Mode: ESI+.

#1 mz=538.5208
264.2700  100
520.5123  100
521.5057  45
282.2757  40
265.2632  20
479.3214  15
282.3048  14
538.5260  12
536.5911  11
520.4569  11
The ion is C34H68NO3+. It comes off at 589 s.

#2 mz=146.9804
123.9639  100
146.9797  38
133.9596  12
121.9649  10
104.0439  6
Reads as inorganic or metal-containing ion. It comes off at 591 s.

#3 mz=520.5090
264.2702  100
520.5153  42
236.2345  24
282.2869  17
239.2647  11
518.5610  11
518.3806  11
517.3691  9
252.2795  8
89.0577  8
The ion is C34H66NO2+. It comes off at 593 s.

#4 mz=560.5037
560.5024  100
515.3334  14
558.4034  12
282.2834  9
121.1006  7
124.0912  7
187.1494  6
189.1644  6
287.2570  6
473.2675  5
Best ion formula, uncertain: C36H66NO3+. This scan alone may not settle the call. It comes off at 593 s.

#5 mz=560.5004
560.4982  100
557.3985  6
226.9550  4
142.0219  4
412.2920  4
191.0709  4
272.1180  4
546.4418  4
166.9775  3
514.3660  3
The ion is C34H67NNaO3+. This ion alone may not settle the call. It comes off at 594 s.

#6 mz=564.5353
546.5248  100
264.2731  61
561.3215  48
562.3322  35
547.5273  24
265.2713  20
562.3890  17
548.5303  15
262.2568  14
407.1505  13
Ion C36H70NO3+, likely [M+H]+ of C36H69NO3; structure open. Some main peaks are unassigned, so the spectrum may be mixed. It comes off at 598 s.

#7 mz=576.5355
558.5228  100 <C37H68NO2+ (H2O lost)>
257.2256  59 <C19H29+>
559.5228  37
274.2498  33
284.2928  28 <C18H38NO+>
275.2388  24
560.5299  23
573.3683  23
574.3673  18
203.1799  16
Likely the lipid Cer 37:3;O2 (C37H69NO3, [M+H]+). It comes off at 599 s.

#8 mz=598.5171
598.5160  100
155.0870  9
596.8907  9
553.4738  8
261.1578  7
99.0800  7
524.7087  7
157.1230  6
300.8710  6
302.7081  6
Best ion formula, uncertain: C37H69NNaO3+. This ion alone may not settle the call. It comes off at 600 s.

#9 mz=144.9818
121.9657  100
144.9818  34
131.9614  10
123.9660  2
Reads as inorganic or metal-containing ion. It comes off at 605 s.

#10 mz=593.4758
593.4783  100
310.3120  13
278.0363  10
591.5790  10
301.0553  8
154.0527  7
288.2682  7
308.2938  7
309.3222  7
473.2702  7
Best ion formula, uncertain: C36H65O6+. This scan alone may not settle the call. It comes off at 614 s.

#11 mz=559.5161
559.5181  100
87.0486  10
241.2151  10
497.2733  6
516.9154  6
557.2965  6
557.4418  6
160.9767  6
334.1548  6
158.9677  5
Best ion formula, uncertain: C34H68N2NaO2+. This ion alone may not settle the call. It comes off at 626 s.

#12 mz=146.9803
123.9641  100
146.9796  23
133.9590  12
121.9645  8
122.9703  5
Reads as inorganic or metal-containing ion. It comes off at 626 s.

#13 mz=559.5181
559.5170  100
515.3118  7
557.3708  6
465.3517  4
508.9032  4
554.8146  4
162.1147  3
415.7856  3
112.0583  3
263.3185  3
The ion is C34H68N2NaO2+. This ion alone may not settle the call. It comes off at 626 s.

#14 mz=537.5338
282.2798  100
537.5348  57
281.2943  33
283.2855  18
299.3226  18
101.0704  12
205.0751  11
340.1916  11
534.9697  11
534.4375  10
The ion is C34H69N2O2+. This scan alone may not settle the call. It comes off at 627 s.

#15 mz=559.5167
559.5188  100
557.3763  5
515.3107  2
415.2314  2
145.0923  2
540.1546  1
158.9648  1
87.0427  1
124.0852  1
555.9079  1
Best ion formula, uncertain: C34H68N2NaO2+. This ion alone may not settle the call. It comes off at 627 s.

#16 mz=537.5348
282.2792  100 <C18H36NO+>
537.5358  47 <C34H69N2O2+ precursor>
283.2838  32
299.3064  16
281.2978  15
300.3095  5
254.2533  4
310.3130  2
87.9746  2
Ion C34H69N2O2+, likely [M+H]+ of C34H68N2O2; structure open. This scan alone may not settle the call. It comes off at 628 s.
Structure candidates for C34H68N2O2 [M+H]+, most likely first: N-[2-(hexadecanoylamino)ethyl]hexadecanamide, CCCCCCCCCCCCCCCC(=O)NCCNC(=O)CCCCCCCCCCCCCCC 45% | other 55%

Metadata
Organism or sample type: Homo sapiens
Mass spectrometer: maXis impact HD
Run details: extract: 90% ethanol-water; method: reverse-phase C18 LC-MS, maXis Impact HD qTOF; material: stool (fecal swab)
Dataset: American Gut Phase 1 - Metabolomics
Tags: human, stool, fecal, metabolome
